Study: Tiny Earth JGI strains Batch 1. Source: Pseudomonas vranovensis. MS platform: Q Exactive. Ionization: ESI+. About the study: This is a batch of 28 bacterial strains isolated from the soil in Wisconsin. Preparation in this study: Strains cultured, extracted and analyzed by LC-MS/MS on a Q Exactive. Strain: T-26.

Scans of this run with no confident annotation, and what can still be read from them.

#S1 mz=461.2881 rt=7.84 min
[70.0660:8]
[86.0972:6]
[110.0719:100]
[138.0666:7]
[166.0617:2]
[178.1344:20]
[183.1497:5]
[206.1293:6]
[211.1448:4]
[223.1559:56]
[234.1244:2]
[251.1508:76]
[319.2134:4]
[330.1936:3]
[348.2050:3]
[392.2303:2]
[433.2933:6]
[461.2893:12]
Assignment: Fragments with one fitting formula: 138.0666 C6H8N3O+, 110.0719 C5H8N3+, 86.0972 C5H12N+. Candidate ion formulas, none certain: C23H37N6O4+ (score 0.23, explains 95%).

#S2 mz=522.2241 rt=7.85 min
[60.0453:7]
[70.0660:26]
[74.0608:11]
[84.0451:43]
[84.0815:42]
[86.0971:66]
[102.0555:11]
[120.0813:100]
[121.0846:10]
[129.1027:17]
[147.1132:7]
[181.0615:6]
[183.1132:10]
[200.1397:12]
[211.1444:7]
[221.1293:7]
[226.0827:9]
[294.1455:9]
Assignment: Fragments with one fitting formula: 147.1132 C6H15N2O2+, 129.1027 C6H13N2O+, 120.0813 C8H10N+, 102.0555 C4H8NO2+, 86.0971 C5H12N+, 84.0815 C5H10N+, 84.0451 C4H6NO+, 74.0608 C3H8NO+.

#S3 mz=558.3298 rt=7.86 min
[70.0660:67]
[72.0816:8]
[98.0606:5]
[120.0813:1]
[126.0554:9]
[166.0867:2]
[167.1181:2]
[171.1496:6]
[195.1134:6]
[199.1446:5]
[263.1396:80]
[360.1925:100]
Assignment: Tentatively CC(C)C(N)C(=O)NC(C(=O)N1CCCC1C(=O)N1CCCC1C(=O)NC(Cc1ccccc1)C(=O)O)C(C)C or a related isomer (C29H43N5O6, [M+H]+). Likely class: Polypeptides. (p = 0.67).
Annotated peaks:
70.0660 C4H8N+
72.0816 C4H10N+
98.0606 C5H8NO+
126.0554 C6H8NO2+
171.1496 C9H19N2O+
195.1134 C10H15N2O2+
199.1446 C10H19N2O2+
263.1396 C14H19N2O3+
360.1925 C19H26N3O4+
Possible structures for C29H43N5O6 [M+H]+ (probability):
CC(C)C(N)C(=O)NC(C(=O)N1CCCC1C(=O)N1CCCC1C(=O)NC(Cc1ccccc1)C(=O)O)C(C)C 0.67
none of these 0.33

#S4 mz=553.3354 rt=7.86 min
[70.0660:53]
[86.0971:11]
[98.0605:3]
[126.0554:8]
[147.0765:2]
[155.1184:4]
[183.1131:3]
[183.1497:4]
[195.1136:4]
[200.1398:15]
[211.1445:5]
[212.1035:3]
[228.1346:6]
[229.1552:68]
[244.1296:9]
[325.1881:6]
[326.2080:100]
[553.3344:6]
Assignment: Tentatively CCC(C)C(NC(=O)C(N)CC(N)=O)C(=O)N1CCCC1C(=O)N1CCCC1C(=O)NC(CC(C)C)C(=O)O or a related isomer (C26H44N6O7, [M+H]+). (p = 0.53).
Annotated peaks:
70.0660 C4H8N+
86.0971 C5H12N+
126.0554 C6H8NO2+
183.1497 C10H19N2O+
200.1398 C9H18N3O2+
211.1445 C11H19N2O2+
228.1346 C10H18N3O3+
229.1552 C11H21N2O3+
244.1296 C10H18N3O4+
325.1881 C15H25N4O4+
326.2080 C16H28N3O4+
553.3344 precursor
Possible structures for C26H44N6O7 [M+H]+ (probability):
CCC(C)C(NC(=O)C(N)CC(N)=O)C(=O)N1CCCC1C(=O)N1CCCC1C(=O)NC(CC(C)C)C(=O)O 0.14
none of these 0.86

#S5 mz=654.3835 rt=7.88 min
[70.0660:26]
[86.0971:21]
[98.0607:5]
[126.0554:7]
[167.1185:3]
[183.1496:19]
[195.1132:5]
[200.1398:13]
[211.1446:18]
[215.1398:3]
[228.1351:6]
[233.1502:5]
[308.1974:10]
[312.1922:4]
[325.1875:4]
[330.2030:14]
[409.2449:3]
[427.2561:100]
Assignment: Tentatively CCC(C)C(NC(=O)C(N)CC(N)=O)C(=O)N1CCCC1C(=O)N1CCCC1C(=O)NC(CC(C)C)C(=O)NC(C(=O)O)C(C)O or a related isomer (C30H51N7O9, [M+H]+). Likely class: Polypeptides. (p = 0.52).
Annotated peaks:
70.0660 C4H8N+
86.0971 C5H12N+
98.0607 C5H8NO+
126.0554 C6H8NO2+
183.1496 C10H19N2O+
195.1132 C10H15N2O2+
200.1398 C9H18N3O2+
211.1446 C11H19N2O2+
228.1351 C10H18N3O3+
233.1502 C10H21N2O4+
308.1974 C16H26N3O3+
312.1922 C15H26N3O4+
330.2030 C15H28N3O5+
427.2561 C20H35N4O6+
Possible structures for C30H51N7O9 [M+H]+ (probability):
CCC(C)C(NC(=O)C(N)CC(N)=O)C(=O)N1CCCC1C(=O)N1CCCC1C(=O)NC(CC(C)C)C(=O)NC(C(=O)O)C(C)O 0.52
CC(C)CC(NC(=O)C1CCCN1C(=O)C1CCCN1C(=O)C(CC(C)C)NC(=O)C(N)CC(N)=O)C(=O)NC(C(=O)O)C(C)O 0.06
CCC(C)C(NC(=O)C1CCCN1C(=O)C1CCCN1C(=O)C(NC(=O)C(N)CC(N)=O)C(C)CC)C(=O)NC(C(=O)O)C(C)O (in silico) 0.03
none of these 0.39

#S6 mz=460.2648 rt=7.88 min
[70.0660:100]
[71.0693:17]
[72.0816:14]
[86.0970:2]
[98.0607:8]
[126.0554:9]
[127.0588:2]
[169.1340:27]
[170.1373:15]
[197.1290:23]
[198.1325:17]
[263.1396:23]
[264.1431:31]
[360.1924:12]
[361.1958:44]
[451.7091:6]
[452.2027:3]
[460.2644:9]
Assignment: C24H35N4O5+; most likely C24H34N4O5 as [M+H]+. No structure assigned. The selected precursor is its M+1 isotope peak. (p = 0.73)

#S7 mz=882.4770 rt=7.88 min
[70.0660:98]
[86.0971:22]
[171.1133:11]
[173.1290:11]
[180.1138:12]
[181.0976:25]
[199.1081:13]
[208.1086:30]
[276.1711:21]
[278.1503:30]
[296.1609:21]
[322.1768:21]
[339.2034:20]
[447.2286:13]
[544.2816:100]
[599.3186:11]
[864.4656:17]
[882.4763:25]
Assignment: Losses from the precursor: H2O to 864.4656. Fragments with one fitting formula: 173.1290 C8H17N2O2+, 171.1133 C8H15N2O2+, 86.0971 C5H12N+.

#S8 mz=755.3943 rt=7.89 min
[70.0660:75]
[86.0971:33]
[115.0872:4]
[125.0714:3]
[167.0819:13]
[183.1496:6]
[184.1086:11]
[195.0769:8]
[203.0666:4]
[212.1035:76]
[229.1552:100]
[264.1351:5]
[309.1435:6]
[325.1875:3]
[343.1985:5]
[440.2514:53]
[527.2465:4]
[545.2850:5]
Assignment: C33H55N8O12+; most likely C33H54N8O12 as [M+H]+. No structure assigned. (p = 0.87).
Annotated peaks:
70.0660 C4H8N+
86.0971 C5H12N+
167.0819 C8H11N2O2+
183.1496 C10H19N2O+
184.1086 C8H14N3O2+
195.0769 C9H11N2O3+
212.1035 C9H14N3O3+
229.1552 C11H21N2O3+
264.1351 C13H18N3O3+
309.1435 C11H17N8O3+
527.2465 C22H35N6O9+

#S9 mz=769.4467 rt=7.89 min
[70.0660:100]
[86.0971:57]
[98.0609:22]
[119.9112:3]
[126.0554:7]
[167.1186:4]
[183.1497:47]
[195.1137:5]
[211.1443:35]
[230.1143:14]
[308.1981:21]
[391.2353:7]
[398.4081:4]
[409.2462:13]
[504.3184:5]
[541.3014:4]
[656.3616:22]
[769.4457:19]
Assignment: Ion formula probably C35H61N8O11+. This ion alone may not settle the call. (p = 0.51).
Annotated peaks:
70.0660 C4H8N+
86.0971 C5H12N+
98.0609 C5H8NO+
126.0554 C6H8NO2+
183.1497 C10H19N2O+
195.1137 C10H15N2O2+
211.1443 C11H19N2O2+
230.1143 C9H16N3O4+
308.1981 C16H26N3O3+
391.2353 C20H31N4O4+
769.4457 precursor

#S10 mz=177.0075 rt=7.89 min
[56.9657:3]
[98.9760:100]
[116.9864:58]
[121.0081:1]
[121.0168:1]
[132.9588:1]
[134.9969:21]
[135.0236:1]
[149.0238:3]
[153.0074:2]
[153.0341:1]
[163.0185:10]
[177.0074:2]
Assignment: Likely calcium adduct ion: CaC4H9O5+. (p = 0.91)

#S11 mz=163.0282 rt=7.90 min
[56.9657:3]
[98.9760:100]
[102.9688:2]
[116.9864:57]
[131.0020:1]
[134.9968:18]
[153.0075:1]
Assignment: Likely inorganic or metal-containing ion. (p = 0.80)

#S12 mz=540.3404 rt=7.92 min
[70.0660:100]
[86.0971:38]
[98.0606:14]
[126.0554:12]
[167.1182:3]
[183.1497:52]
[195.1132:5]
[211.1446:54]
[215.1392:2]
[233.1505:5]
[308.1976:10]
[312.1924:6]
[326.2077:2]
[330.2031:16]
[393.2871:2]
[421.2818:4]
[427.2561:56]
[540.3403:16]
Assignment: Tentatively CCC(C)C(N)C(=O)N1CCCC1C(=O)N1CCCC1C(=O)NC(CC(C)C)C(=O)NC(C(=O)O)C(C)O or a related isomer (C26H45N5O7, [M+H]+). (p = 0.52).
Annotated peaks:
70.0660 C4H8N+
86.0971 C5H12N+
98.0606 C5H8NO+
126.0554 C6H8NO2+
183.1497 C10H19N2O+
195.1132 C10H15N2O2+
211.1446 C11H19N2O2+
233.1505 C10H21N2O4+
308.1976 C16H26N3O3+
312.1924 C15H26N3O4+
330.2031 C15H28N3O5+
421.2818 C22H37N4O4+
427.2561 C20H35N4O6+
540.3403 precursor
Possible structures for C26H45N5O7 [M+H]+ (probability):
CCC(C)C(N)C(=O)N1CCCC1C(=O)N1CCCC1C(=O)NC(CC(C)C)C(=O)NC(C(=O)O)C(C)O 0.28
CCC(C)C(N)C(=O)N1CCCC1C(=O)N1CCCC1C(=O)NC(C(=O)NC(C(=O)O)C(C)O)C(C)CC (in silico) 0.03
CC(C)CC(N)C(=O)N1CCCC1C(=O)N1CCCC1C(=O)NC(CC(C)C)C(=O)NC(C(=O)O)C(C)O (in silico) 0.03
none of these 0.66

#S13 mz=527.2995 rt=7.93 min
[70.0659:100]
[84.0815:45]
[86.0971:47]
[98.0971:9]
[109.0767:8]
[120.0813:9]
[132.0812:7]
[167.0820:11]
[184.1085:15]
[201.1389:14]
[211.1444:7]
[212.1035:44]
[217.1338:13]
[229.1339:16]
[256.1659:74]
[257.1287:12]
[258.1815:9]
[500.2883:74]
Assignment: Losses from the precursor: HCN to 500.2883. Fragments with one fitting formula: 167.0820 C8H11N2O2+, 132.0812 C9H10N+, 120.0813 C8H10N+, 109.0767 C6H9N2+, 98.0971 C6H12N+, 86.0971 C5H12N+, 84.0815 C5H10N+.

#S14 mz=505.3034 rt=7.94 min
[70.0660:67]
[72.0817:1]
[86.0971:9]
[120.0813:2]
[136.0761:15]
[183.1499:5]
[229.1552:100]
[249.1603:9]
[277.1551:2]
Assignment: Tentatively CCC(C)C(NC(=O)C1CCCN1C(=O)C(NC(=O)C(N)Cc1ccc(O)cc1)C(C)CC)C(=O)O or a related isomer (C26H40N4O6, [M+H]+). (p = 0.53).
Annotated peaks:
70.0660 C4H8N+
86.0971 C5H12N+
136.0761 C8H10NO+
183.1499 C10H19N2O+
229.1552 C11H21N2O3+
249.1603 C14H21N2O2+

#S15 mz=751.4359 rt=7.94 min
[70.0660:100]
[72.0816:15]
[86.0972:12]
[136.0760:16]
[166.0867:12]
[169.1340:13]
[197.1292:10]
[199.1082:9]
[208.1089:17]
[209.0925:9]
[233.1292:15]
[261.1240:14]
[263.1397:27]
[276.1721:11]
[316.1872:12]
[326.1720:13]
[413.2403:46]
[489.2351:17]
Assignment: C35H59N8O10+; most likely C35H58N8O10 as [M+H]+. No structure assigned. (p = 0.89).
Annotated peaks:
70.0660 C4H8N+
72.0816 C4H10N+
86.0972 C5H12N+
136.0760 C8H10NO+
166.0867 C9H12NO2+
169.1340 C9H17N2O+
197.1292 C10H17N2O2+
199.1082 C9H15N2O3+
208.1089 C10H14N3O2+
209.0925 C10H13N2O3+
233.1292 C13H17N2O2+
261.1240 C14H17N2O3+
263.1397 C14H19N2O3+
276.1721 C15H22N3O2+
316.1872 C14H26N3O5+
326.1720 C15H24N3O5+
